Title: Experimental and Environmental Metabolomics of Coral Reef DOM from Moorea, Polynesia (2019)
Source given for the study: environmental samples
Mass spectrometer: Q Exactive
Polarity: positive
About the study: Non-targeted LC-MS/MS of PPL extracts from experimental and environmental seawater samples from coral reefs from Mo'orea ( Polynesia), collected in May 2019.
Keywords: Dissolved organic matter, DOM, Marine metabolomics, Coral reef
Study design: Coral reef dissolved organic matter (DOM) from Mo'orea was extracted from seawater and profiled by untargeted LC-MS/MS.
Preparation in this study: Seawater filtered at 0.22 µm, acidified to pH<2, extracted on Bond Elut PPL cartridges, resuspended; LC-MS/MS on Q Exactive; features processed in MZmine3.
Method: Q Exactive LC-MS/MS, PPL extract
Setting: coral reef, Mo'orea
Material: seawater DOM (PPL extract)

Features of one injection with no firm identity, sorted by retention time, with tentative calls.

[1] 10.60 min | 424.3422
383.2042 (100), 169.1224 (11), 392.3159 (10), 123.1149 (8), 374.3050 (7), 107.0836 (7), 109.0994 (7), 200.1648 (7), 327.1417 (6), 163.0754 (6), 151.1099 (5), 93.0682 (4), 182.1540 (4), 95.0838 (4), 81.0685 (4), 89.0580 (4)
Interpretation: Mass differences fit CH4O to 392.3159. Ion formula probably C25H46NO4+. A better scan would help confirm this. Some main peaks are unassigned, so the spectrum may be mixed.

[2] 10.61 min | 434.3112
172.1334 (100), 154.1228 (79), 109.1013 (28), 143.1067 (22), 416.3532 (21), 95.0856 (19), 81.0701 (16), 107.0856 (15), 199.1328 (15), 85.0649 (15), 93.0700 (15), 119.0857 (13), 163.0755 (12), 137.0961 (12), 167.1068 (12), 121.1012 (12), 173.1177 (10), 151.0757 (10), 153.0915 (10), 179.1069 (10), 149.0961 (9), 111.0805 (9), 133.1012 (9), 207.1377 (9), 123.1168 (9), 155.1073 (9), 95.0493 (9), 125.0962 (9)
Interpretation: Composition C22H44NO7+; not identified further. A better scan would help confirm this. Confidence 0.91.

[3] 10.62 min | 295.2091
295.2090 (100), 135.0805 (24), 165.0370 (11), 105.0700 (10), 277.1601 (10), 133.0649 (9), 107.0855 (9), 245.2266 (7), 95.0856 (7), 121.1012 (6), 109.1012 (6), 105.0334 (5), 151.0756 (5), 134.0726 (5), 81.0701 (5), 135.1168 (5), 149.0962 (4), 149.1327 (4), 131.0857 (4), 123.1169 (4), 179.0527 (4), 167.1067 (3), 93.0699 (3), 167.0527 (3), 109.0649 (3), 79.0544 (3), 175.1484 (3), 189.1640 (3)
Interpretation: By mass alone: 135.0805 C9H11O+, 109.1012 C8H13+, 107.0855 C8H11+, 105.0700 C8H9+, 95.0856 C7H11+. Formula: undetermined. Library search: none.

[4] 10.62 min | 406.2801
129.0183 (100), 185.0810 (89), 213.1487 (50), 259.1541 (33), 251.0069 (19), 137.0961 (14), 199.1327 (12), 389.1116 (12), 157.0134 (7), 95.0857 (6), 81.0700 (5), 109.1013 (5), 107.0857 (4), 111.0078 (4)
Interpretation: Main product ions: 259.1541 C13H23O5+, 213.1487 C12H21O3+, 199.1327 C11H19O3+, 185.0810 C9H13O4+, 137.0961 C9H13O+, 129.0183 C5H5O4+. [M+NH4]+ of C20H36O7; a weak lead is CCCCCCOC(=O)C(O)(CC(=O)OCCCC)CC(=O)OCCCC or something close to it. Likely class: Carboxylic acids and derivatives. Confidence 0.53.
Chance of each structure for C20H36O7 [M+NH4]+: CCCCCCOC(=O)C(O)(CC(=O)OCCCC)CC(=O)OCCCC: 0.25; CCCCCCOC(=O)CC(O)(CC(=O)OCCCC)C(=O)OCCCC (in silico): 0.10; none of these: 0.65

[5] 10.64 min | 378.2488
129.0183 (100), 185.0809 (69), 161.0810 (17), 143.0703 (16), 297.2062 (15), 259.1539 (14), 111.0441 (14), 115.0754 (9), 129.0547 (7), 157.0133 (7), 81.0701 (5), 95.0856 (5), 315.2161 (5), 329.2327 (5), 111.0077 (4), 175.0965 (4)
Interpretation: Fragments: 185.0809 C9H13O4+, 129.0183 C5H5O4+. Tentatively Tributyl citrate, CCCCOC(=O)CC(O)(CC(=O)OCCCC)C(=O)OCCCC (C18H32O7, [M+NH4]+). Likely class: Carboxylic acids and derivatives. Confidence 0.60.
Chance of each structure for C18H32O7 [M+NH4]+: Tributyl citrate, CCCCOC(=O)CC(O)(CC(=O)OCCCC)C(=O)OCCCC: 0.60; tris(2-methylpropyl) 2-hydroxypropane-1,2,3-tricarboxylate, CC(C)COC(=O)CC(O)(CC(=O)OCC(C)C)C(=O)OCC(C)C: 0.10; CCCCOC(=O)CC(O)(CC(=O)OCC(C)C)C(=O)OCC(C)C: 0.04; none of these: 0.26

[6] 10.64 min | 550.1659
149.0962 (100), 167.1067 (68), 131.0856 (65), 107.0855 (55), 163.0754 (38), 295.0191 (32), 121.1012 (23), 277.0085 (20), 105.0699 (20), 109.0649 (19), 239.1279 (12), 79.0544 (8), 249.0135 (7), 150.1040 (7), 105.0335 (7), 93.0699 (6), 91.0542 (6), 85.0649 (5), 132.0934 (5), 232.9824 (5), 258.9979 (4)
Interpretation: By mass alone: 167.1067 C10H15O2+, 149.0962 C10H13O+, 131.0856 C10H11+, 107.0855 C8H11+, 105.0699 C8H9+. Tentative formulas, best first: C20H34NNaO13P+ (score 0.19, explains 100%). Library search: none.

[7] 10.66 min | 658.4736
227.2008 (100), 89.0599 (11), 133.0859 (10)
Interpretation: Assigned ions: 227.2008 C14H27O2+, 133.0859 C6H13O3+, 89.0599 C4H9O2+. Likely CCCCCCCCCCCC(=O)OCCOCCOCCOCCOCCOCCOCCOCCOCCOCCO or a close isomer (C32H64O12, [M+NH4]+). Likely class: Fatty Acyls. Confidence 0.74.
Chance of each structure for C32H64O12 [M+NH4]+: CCCCCCCCCCCC(=O)OCCOCCOCCOCCOCCOCCOCCOCCOCCOCCO: 0.74; none of these: 0.26

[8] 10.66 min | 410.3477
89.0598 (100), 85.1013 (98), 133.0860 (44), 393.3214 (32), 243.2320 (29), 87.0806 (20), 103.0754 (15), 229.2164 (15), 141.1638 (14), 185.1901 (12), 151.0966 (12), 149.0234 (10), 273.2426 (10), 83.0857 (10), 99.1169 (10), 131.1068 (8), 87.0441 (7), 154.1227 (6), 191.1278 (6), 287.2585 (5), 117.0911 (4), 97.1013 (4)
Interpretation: Mass differences fit NH3 to 393.3214. Peaks explained: 393.3214 C21H45O6+, 85.1013 C6H13+. [M+NH4]+ of C21H44O6; a weak lead is 2-[2-[2-[2-(2-undecoxyethoxy)ethoxy]ethoxy]ethoxy]ethanol, CCCCCCCCCCCOCCOCCOCCOCCOCCO or something close to it. Likely class: Organooxygen compounds. Confidence 0.50.
